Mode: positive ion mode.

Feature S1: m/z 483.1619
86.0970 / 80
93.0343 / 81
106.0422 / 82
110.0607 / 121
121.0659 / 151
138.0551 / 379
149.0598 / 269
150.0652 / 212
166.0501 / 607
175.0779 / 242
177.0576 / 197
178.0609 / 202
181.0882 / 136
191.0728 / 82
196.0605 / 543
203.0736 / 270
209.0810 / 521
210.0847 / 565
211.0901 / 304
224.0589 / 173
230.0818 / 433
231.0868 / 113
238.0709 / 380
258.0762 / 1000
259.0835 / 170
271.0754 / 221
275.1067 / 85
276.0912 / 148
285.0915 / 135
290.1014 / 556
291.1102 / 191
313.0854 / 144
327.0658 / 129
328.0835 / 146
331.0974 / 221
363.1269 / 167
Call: Low-mass fragments fit 110.0607 C6H8NO+, 93.0343 C6H5O+, 86.0970 C5H12N+. No confident formula. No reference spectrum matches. Retention time: 146 s.

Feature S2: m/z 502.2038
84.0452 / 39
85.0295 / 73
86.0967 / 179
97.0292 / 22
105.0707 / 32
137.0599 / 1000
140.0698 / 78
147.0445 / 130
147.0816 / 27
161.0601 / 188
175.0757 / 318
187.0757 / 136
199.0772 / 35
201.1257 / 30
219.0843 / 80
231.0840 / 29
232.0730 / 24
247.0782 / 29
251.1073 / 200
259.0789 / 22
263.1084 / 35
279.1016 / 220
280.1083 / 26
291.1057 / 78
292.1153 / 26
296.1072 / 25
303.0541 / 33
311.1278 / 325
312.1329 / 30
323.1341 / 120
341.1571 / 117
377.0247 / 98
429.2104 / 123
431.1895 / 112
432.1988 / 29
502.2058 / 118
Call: Likely formula C24H33NO9 ([M+Na]+, ion C24H33NNaO9+). This scan alone may not settle the call. Estimated probability 0.73. Retention time: 147 s.
Peak formulas, by exact mass: 86.0967 C5H12N+ | 137.0599 C8H9O2+ | 140.0698 C7H10NO2+ | 147.0445 C9H7O2+ | 161.0601 C10H9O2+ | 175.0757 C11H11O2+ | 187.0757 C12H11O2+ | 219.0843 C7H16NaO6+ | 251.1073 C17H15O2+ | 291.1057 C10H20NaO8+ | 311.1278 C19H19O4+ (loss of C5H14NNaO5) | 323.1341 C13H23O9+ (loss of C11H10NNa) | 341.1571 C15H26NaO7+ (loss of C9H7NO2) | 431.1895 C21H30NNaO7+• | 502.2058 C24H33NNaO9+ precursor
Structure candidates for C24H33NO9 [M+Na]+, most likely first: 0.14 COc1cc(C(NCCO)C(CO)Oc2c(OC)cc(C=CCO)cc2OC)cc(OC)c1O (in silico) | 0.86 not listed

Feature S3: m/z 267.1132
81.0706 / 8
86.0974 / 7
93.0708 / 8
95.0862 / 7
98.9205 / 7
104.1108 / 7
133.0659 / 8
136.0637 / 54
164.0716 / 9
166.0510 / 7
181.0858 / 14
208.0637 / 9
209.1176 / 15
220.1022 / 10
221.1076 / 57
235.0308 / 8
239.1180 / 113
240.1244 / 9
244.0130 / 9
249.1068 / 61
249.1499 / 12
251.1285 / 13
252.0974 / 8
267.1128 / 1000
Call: Likely formula C16H14N2O2 ([M+H]+, ion C16H15N2O2+). Estimated probability 0.75. Retention time: 147 s.
Peak formulas, by exact mass: 81.0706 C6H9+ (loss of C10H6N2O2) | 93.0708 C7H9+ (loss of C9H6N2O2) | 136.0637 C7H8N2O+• | 164.0716 C9H10NO2+ (loss of C7H5N) | 221.1076 C15H13N2+ (loss of CH2O2) | 239.1180 C15H15N2O+ (loss of CO) | 267.1128 C16H15N2O2+ precursor

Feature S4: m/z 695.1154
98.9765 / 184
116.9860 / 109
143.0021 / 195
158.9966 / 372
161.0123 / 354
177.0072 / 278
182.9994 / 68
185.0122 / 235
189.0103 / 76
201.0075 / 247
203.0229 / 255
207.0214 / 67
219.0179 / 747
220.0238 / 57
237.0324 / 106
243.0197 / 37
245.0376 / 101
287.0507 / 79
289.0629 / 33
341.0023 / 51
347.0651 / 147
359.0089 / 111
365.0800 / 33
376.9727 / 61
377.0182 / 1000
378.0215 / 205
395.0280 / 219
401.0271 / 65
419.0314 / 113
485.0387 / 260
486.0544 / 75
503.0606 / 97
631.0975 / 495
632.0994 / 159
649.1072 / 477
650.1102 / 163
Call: Neutral losses: CH2O2 to 649.1072, CH2O2 + H2O to 631.0975. No confident formula. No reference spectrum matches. Retention time: 149 s.

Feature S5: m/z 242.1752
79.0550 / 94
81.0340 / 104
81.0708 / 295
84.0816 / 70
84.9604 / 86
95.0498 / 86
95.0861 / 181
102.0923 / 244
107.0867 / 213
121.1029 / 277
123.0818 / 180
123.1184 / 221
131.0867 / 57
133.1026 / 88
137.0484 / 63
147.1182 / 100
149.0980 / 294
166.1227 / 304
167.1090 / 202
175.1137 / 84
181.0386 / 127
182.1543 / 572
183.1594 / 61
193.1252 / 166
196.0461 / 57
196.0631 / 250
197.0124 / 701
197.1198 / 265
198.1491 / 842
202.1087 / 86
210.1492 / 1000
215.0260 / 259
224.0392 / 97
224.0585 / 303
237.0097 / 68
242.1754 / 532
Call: Likely formula C13H23NO3 ([M+H]+, ion C13H24NO3+). Estimated probability 0.73. Retention time: 150 s.
Peak formulas, by exact mass: 79.0550 C6H7+ (loss of C7H17NO3) | 81.0340 C5H5O+ (loss of C8H19NO2) | 81.0708 C6H9+ (loss of C7H15NO3) | 84.0816 C5H10N+ (loss of C8H14O3) | 95.0498 C6H7O+ (loss of C7H17NO2) | 95.0861 C7H11+ (loss of C6H13NO3) | 102.0923 C5H12NO+ (loss of C8H12O2) | 166.1227 C10H16NO+ (loss of C3H8O2) | 182.1543 C11H20NO+ (loss of C2H4O2) | 198.1491 C11H20NO2+ (loss of C2H4O) | 210.1492 C12H20NO2+ (loss of CH4O) | 242.1754 C13H24NO3+ precursor

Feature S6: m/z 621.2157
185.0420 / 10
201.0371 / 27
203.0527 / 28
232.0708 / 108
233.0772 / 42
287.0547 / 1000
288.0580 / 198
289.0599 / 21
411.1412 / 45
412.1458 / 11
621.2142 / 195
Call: Likely formula C28H38O14 ([M+Na]+, ion C28H38NaO14+). Estimated probability 1.00. Retention time: 151 s.
Peak formulas, by exact mass: 232.0708 C11H13NaO4+• | 233.0772 C11H14NaO4+ | 287.0547 C15H11O6+ | 411.1412 C21H24NaO7+ | 621.2142 C28H38NaO14+ precursor
Structure candidates for C28H38O14 [M+Na]+, most likely first: 0.10 COc1cc(C(O)C(COC2OC(CO)C(O)C(O)C2O)Oc2c(OC)cc(CC=CO)cc2OC)cc(OC)c1O | 0.09 COc1cc(C(OC2OC(CO)C(O)C(O)C2O)C(CO)Oc2c(OC)cc(C=CCO)cc2OC)cc(OC)c1O | 0.04 COc1cc(C=CCO)cc(OC)c1OC(CO)C(O)c1cc(OC)c(OC2OC(CO)C(O)C(O)C2O)c(OC)c1 | 0.77 not listed

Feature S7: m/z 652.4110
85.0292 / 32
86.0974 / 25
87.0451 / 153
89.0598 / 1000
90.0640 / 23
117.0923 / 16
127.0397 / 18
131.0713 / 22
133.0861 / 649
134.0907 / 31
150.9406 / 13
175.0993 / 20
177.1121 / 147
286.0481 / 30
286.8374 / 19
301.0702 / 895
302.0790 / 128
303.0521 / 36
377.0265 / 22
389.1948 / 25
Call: Likely HO-PEG14-OH, OCCOCCOCCOCCOCCOCCOCCOCCOCCOCCOCCOCCOCCOCCO (C28H58O15, [M+NH4]+). Estimated probability 0.79. Retention time: 151 s.
Peak formulas, by exact mass: 87.0451 C4H7O2+ | 89.0598 C4H9O2+ (piece *CCOCCO) | 133.0861 C6H13O3+ (piece *CCOCCOCCO) | 177.1121 C8H17O4+ (piece *CCOCCOCCOCCO)
Structure candidates for C28H58O15 [M+NH4]+, most likely first: 0.79 HO-PEG14-OH, OCCOCCOCCOCCOCCOCCOCCOCCOCCOCCOCCOCCOCCOCCO | 0.21 not listed

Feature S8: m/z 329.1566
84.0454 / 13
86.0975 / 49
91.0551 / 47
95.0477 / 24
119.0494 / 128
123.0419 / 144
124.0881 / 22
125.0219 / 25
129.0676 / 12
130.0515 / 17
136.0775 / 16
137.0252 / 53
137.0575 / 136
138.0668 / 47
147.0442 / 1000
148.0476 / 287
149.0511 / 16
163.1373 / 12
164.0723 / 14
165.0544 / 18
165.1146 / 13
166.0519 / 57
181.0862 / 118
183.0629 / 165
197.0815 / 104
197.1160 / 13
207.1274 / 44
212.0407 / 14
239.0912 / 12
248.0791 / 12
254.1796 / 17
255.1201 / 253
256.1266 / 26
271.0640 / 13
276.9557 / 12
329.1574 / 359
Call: Likely formula C14H26O7 ([M+Na]+, ion C14H26NaO7+). This scan alone may not settle the call. Estimated probability 0.77. Retention time: 152 s.
Peak formulas, by exact mass: 91.0551 C7H7+ | 119.0494 C8H7O+ | 123.0419 C5H8NaO2+ | 137.0575 C6H10NaO2+ (loss of C8H16O5) | 147.0442 C9H7O2+ (loss of C5H19NaO5) | 183.0629 C7H12NaO4+ (loss of C7H14O3) | 255.1201 C11H20NaO5+ (loss of C3H6O2) | 329.1574 C14H26NaO7+ precursor

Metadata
Species: Zea mays with Bacillus subtilis
Mass spectrometer: Q-Exactive
Preparation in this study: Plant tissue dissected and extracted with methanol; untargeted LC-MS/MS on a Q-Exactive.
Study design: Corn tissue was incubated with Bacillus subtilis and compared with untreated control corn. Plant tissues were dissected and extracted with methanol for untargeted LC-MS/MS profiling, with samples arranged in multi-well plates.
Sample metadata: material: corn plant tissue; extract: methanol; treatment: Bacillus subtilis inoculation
Study: Corn-Bacillus Interaction V
Keywords: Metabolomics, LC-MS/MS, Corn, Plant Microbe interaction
